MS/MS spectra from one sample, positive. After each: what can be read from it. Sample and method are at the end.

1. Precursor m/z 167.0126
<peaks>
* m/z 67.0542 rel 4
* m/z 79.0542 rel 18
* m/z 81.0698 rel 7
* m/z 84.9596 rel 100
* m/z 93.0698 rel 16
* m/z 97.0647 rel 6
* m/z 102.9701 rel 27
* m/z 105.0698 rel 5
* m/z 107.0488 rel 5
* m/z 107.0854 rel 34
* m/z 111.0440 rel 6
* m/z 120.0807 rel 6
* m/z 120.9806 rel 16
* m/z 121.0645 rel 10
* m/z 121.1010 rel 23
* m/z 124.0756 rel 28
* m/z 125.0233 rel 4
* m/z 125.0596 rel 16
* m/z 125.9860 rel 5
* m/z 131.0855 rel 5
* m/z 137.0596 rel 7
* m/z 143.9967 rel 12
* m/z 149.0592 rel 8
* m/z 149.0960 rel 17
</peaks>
Reads as calcium adduct ion (CaC5H7N2O2+). Confidence 0.54. Retention 2.6 min.

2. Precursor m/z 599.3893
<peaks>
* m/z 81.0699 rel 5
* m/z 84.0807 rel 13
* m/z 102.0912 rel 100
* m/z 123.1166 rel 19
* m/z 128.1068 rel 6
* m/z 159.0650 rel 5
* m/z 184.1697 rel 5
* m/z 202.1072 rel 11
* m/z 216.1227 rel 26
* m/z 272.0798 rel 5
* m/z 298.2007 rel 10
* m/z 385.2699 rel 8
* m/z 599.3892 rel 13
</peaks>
Candidate ion formulas, none certain: C31H55N2O9+ (91% of fragment height). Assuming C31H55N2O9+: peaks explained: 385.2699 C20H37N2O5+, 298.2007 C16H28NO4+, 216.1227 C10H18NO4+, 202.1072 C9H16NO4+, 184.1697 C11H22NO+, 159.0650 C7H11O4+, 128.1068 C7H14NO+, 123.1166 C9H15+, 102.0912 C5H12NO+, 84.0807 C5H10N+, 81.0699 C6H9+. Retention 3.0 min.

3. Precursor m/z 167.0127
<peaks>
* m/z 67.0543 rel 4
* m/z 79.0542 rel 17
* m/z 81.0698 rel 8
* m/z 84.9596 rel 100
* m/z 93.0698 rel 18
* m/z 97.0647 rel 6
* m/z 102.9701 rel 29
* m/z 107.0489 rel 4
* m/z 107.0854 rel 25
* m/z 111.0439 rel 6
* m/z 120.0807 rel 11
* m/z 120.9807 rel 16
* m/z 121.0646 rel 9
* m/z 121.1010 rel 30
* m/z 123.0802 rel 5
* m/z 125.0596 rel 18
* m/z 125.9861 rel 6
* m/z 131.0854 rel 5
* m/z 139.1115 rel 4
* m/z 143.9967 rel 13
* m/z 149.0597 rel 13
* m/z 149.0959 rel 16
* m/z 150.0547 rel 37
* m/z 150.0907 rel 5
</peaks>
Reads as inorganic or metal-containing ion. This scan alone may not settle the call. Confidence 0.78. Retention 3.1 min.

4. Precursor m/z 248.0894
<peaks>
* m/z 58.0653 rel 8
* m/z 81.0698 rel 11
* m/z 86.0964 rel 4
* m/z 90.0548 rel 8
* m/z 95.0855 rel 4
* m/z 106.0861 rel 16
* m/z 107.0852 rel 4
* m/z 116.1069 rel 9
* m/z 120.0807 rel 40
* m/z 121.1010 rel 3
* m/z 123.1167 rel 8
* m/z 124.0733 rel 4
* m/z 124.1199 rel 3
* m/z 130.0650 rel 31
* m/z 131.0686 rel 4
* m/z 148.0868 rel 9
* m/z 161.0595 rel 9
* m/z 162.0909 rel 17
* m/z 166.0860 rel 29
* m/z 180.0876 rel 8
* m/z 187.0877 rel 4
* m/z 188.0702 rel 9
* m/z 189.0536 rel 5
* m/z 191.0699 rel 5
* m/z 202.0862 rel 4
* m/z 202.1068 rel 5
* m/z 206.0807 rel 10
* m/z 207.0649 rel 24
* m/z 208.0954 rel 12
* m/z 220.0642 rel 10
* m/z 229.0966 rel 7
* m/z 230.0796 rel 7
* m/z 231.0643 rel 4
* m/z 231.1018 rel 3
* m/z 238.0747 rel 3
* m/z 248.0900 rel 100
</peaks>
Best ion formula, uncertain: C11H15NNaO4+. This scan alone may not settle the call. Confidence 0.76. Retention 2.9 min.
Assigned peaks: 58.0653 = C3H8N+ | 81.0698 = C6H9+ | 86.0964 = C5H12N+ | 90.0548 = C3H8NO2+ | 95.0855 = C7H11+ | 106.0861 = C4H12NO2+ | 107.0852 = C8H11+ | 120.0807 = C8H10N+ | 123.1167 = C9H15+ | 124.0733 = C5H11NNaO+ | 130.0650 = C9H8N+ | 161.0595 = C10H9O2+ | 162.0909 = C10H12NO+ | 166.0860 = C9H12NO2+ | 188.0702 = C11H10NO2+ | 189.0536 = C11H9O3+ | 191.0699 = C11H11O3+ | 206.0807 = C11H12NO3+ | 207.0649 = C11H11O4+ | 248.0900 = C11H15NNaO4+ (precursor)

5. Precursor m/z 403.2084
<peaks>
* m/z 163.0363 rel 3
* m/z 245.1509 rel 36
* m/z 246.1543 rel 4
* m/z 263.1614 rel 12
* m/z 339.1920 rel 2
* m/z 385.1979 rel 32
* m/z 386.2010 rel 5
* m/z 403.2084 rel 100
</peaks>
C21H32NaO6+; most likely C21H32O6 as [M+Na]+. No structure assigned. Confidence 0.74. Retention 3.2 min.
Assigned peaks: 163.0363 = C7H8NaO3+ | 245.1509 = C14H22NaO2+ | 263.1614 = C14H24NaO3+ | 339.1920 = C20H28NaO3+ | 385.1979 = C21H30NaO5+ | 403.2084 = C21H32NaO6+ (precursor)

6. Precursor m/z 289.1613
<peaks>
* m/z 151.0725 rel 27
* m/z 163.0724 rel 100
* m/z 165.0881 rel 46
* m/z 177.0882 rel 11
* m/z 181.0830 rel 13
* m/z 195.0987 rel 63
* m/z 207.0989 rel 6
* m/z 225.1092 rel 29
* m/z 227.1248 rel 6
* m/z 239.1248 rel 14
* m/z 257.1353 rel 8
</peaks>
Best ion formula, uncertain: C10H21N6O4+. Retention 2.6 min.

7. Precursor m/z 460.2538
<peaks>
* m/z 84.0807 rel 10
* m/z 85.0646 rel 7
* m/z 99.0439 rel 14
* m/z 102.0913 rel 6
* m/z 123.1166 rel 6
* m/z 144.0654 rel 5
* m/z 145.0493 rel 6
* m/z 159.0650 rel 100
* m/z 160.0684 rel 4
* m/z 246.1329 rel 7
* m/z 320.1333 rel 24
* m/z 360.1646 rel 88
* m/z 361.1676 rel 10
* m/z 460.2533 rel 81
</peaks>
C22H38NO9+; most likely C22H37NO9 as [M+H]+. No structure assigned. Confidence 0.80. Retention 3.2 min.
Chance of each structure for C22H37NO9 [M+H]+: COC(=O)CCC(=O)OCCOC(=O)CCC(=O)OCCN1C(C)(C)CC(O)CC1(C)C (in silico) 0.18 | not listed 0.82
Assigned peaks: 84.0807 = C5H10N+ | 85.0646 = C5H9O+ | 99.0439 = C5H7O2+ | 102.0913 = C5H12NO+ | 123.1166 = C9H15+ | 144.0654 = C6H10NO3+ | 145.0493 = C6H9O4+ | 159.0650 = C7H11O4+ | 246.1329 = C11H20NO5+ | 320.1333 = C13H22NO8+ | 360.1646 = C16H26NO8+ | 460.2533 = C22H38NO9+ (precursor)

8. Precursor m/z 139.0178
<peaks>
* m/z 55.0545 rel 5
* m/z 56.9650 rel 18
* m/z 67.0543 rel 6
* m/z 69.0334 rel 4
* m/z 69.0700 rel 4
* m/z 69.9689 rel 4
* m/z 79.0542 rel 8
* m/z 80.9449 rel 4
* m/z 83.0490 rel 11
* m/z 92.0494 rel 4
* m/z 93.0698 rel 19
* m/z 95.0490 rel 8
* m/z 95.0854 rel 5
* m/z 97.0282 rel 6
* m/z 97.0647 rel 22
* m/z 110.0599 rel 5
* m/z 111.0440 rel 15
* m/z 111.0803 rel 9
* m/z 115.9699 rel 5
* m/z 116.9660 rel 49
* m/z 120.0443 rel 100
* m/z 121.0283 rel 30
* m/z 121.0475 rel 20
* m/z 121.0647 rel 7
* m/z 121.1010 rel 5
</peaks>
Unassigned. Retention 2.9 min.

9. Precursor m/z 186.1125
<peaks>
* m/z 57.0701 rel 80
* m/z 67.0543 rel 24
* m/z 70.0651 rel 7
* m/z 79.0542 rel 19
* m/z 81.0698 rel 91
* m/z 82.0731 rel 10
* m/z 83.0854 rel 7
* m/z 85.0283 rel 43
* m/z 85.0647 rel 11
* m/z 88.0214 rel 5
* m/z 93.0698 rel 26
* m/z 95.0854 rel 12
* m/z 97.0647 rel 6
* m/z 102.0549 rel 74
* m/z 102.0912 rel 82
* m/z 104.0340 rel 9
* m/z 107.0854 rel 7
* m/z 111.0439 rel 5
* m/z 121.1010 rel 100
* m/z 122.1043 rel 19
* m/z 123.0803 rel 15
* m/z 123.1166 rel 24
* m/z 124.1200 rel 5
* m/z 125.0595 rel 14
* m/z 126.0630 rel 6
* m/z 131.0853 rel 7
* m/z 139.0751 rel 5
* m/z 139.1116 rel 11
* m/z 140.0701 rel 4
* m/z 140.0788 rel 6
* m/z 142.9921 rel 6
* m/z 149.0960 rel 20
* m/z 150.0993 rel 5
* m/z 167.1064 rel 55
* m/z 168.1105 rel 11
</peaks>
C9H16NO3+; most likely C9H15NO3 as [M+H]+. No structure assigned. Confidence 0.81. Retention 3.0 min.
Chance of each structure for C9H15NO3 [M+H]+: CC(=O)CC(=O)NC(=O)CC(C)C (in silico) 0.07 | 2-methyl-N-(3-oxobutanoyl)butanamide, CCC(C)C(=O)NC(=O)CC(C)=O 0.06 | N-(3-oxobutanoyl)pentanamide, CCCCC(=O)NC(=O)CC(C)=O 0.04 | not listed 0.83
Assigned peaks: 57.0701 = C4H9+ | 67.0543 = C5H7+ | 70.0651 = C4H8N+ | 79.0542 = C6H7+ | 81.0698 = C6H9+ | 83.0854 = C6H11+ | 85.0283 = C4H5O2+ | 85.0647 = C5H9O+ | 93.0698 = C7H9+ | 95.0854 = C7H11+ | 97.0647 = C6H9O+ | 102.0549 = C4H8NO2+ | 102.0912 = C5H12NO+ | 104.0340 = C3H6NO3+ | 107.0854 = C8H11+ | 111.0439 = C6H7O2+ | 123.0803 = C8H11O+ | 125.0595 = C7H9O2+ | 139.0751 = C8H11O2+ | 140.0701 = C7H10NO2+

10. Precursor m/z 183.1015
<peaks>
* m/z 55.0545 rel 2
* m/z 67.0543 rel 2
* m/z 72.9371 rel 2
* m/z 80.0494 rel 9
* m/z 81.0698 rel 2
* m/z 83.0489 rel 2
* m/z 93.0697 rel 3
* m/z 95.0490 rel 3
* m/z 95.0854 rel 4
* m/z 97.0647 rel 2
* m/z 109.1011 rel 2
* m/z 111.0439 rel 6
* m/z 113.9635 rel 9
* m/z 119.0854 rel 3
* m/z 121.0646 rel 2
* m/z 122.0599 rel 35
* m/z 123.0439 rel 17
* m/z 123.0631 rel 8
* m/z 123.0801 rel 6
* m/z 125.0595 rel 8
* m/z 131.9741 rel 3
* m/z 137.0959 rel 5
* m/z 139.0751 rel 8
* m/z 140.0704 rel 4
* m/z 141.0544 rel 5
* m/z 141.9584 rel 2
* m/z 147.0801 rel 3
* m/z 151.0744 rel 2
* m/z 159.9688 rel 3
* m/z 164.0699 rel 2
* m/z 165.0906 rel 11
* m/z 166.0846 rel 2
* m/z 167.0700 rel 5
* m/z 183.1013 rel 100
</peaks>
C10H15O3+; most likely C10H14O3 as [M+H]+. No structure assigned. Confidence 0.76. Retention 3.0 min.
Assigned peaks: 55.0545 = C4H7+ | 67.0543 = C5H7+ | 81.0698 = C6H9+ | 83.0489 = C5H7O+ | 93.0697 = C7H9+ | 95.0490 = C6H7O+ | 95.0854 = C7H11+ | 97.0647 = C6H9O+ | 109.1011 = C8H13+ | 111.0439 = C6H7O2+ | 119.0854 = C9H11+ | 121.0646 = C8H9O+ | 123.0439 = C7H7O2+ | 123.0801 = C8H11O+ | 125.0595 = C7H9O2+ | 137.0959 = C9H13O+ | 139.0751 = C8H11O2+ | 141.0544 = C7H9O3+ | 147.0801 = C10H11O+ | 151.0744 = C9H11O2+ | 165.0906 = C10H13O2+ | 167.0700 = C9H11O3+ | 183.1013 = C10H15O3+ (precursor)

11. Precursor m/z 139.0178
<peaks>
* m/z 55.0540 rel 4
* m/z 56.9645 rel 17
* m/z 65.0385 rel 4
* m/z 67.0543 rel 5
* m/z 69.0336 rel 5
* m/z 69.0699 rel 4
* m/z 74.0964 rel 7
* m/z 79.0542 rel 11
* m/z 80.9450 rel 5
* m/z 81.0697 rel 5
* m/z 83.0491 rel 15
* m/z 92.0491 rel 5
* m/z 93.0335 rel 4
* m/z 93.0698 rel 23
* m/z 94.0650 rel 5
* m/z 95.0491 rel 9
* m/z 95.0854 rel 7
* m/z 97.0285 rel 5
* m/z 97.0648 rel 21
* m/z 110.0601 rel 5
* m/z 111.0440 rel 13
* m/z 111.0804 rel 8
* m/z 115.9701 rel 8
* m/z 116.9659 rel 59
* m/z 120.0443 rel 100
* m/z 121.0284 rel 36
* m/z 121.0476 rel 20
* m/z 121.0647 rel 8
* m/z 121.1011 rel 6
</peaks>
By mass alone: 92.0491 C6H6N+. Retention 2.7 min.

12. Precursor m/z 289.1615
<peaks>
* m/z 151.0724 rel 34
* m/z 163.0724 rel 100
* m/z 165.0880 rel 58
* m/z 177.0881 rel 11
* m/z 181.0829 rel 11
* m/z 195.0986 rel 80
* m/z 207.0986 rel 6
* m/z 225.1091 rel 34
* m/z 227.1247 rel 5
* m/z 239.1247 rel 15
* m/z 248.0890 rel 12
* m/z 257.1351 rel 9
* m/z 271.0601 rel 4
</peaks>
Best ion formula, uncertain: C10H21N6O4+. Retention 2.8 min.

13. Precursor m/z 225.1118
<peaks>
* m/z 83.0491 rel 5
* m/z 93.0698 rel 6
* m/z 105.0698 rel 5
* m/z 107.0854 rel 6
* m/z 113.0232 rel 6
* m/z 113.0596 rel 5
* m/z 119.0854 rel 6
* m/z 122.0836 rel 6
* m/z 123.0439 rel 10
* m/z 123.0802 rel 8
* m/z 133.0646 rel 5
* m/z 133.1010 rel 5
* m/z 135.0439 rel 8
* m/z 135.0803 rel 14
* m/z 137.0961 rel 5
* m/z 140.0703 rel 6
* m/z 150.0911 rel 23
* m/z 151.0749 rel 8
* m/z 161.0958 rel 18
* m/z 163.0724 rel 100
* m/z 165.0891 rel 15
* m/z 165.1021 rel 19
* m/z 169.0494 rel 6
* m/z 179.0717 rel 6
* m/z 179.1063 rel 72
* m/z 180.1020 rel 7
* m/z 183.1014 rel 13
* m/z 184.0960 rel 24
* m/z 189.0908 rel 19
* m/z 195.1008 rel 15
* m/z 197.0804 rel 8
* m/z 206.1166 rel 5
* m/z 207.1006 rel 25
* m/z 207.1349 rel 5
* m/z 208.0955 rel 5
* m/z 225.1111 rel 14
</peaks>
Ion formula C12H17O4+; adduct and structure open. This scan alone may not settle the call. Retention 3.2 min.

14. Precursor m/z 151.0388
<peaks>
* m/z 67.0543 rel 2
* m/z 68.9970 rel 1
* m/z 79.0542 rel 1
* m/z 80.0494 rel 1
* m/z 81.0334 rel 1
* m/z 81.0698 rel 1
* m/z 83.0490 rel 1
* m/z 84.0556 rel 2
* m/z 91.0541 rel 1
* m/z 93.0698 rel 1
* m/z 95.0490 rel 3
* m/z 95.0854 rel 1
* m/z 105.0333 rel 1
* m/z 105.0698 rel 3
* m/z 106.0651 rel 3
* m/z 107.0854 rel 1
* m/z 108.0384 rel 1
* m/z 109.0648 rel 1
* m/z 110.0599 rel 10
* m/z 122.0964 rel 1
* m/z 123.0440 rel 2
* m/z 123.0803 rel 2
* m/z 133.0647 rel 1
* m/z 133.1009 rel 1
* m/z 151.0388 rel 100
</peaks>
Ion formula C8H7O3+; adduct and structure open. This ion alone may not settle the call. Retention 2.8 min.

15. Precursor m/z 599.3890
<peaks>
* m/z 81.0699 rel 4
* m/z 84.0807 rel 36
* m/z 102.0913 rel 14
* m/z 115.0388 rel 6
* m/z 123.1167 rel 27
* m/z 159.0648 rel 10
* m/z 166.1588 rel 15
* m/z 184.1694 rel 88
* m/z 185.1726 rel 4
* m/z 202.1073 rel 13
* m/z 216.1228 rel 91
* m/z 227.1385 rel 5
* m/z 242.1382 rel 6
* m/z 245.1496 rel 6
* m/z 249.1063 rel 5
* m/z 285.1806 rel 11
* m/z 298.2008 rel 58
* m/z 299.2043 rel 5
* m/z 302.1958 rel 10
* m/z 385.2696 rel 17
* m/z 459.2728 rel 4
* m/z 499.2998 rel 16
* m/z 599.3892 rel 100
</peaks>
Best ion formula, uncertain: C31H55N2O9+. Confidence 0.67. Retention 2.7 min.
Assigned peaks: 81.0699 = C6H9+ | 84.0807 = C5H10N+ | 102.0913 = C5H12NO+ | 115.0388 = C5H7O3+ | 123.1167 = C9H15+ | 159.0648 = C7H11O4+ | 166.1588 = C11H20N+ | 184.1694 = C11H22NO+ | 202.1073 = C9H16NO4+ | 216.1228 = C10H18NO4+ | 227.1385 = C11H19N2O3+ | 242.1382 = C12H20NO4+ | 245.1496 = C11H21N2O4+ | 285.1806 = C14H25N2O4+ | 298.2008 = C16H28NO4+ | 302.1958 = C15H28NO5+ | 385.2696 = C20H37N2O5+ | 499.2998 = C25H43N2O8+ | 599.3892 = C31H55N2O9+ (precursor)

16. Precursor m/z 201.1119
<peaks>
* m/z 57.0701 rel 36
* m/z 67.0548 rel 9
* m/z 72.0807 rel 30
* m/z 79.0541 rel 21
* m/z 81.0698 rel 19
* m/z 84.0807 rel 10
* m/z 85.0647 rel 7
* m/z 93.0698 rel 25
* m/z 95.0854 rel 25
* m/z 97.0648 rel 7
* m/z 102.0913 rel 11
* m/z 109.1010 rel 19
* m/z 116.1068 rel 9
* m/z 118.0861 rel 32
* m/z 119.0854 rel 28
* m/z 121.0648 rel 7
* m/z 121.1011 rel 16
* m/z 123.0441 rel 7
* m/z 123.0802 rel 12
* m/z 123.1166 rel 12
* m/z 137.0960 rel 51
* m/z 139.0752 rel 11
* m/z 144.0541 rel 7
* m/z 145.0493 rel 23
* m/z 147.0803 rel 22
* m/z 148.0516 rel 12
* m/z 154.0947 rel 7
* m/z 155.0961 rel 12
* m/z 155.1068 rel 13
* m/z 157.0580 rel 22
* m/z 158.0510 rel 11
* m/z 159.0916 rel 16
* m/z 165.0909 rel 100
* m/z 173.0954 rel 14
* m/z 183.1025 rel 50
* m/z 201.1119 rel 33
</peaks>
C10H17O4+; most likely C10H16O4 as [M+H]+. No structure assigned. Confidence 0.77. Retention 3.2 min.
Assigned peaks: 57.0701 = C4H9+ | 67.0548 = C5H7+ | 79.0541 = C6H7+ | 81.0698 = C6H9+ | 85.0647 = C5H9O+ | 93.0698 = C7H9+ | 95.0854 = C7H11+ | 97.0648 = C6H9O+ | 109.1010 = C8H13+ | 119.0854 = C9H11+ | 121.0648 = C8H9O+ | 123.0441 = C7H7O2+ | 123.0802 = C8H11O+ | 123.1166 = C9H15+ | 137.0960 = C9H13O+ | 139.0752 = C8H11O2+ | 145.0493 = C6H9O4+ | 147.0803 = C10H11O+ | 155.1068 = C9H15O2+ | 165.0909 = C10H13O2+ | 201.1119 = C10H17O4+ (precursor)

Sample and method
Source: Alternaria
Mass spectrometer: Q Exactive
Method: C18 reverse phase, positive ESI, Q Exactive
Extract: ethyl acetate
Material: fungal culture extract
Time: 3 weeks
Title: Chemical and Genetic Fungal Diversity
Keywords: LCMS, ALTERNARIA
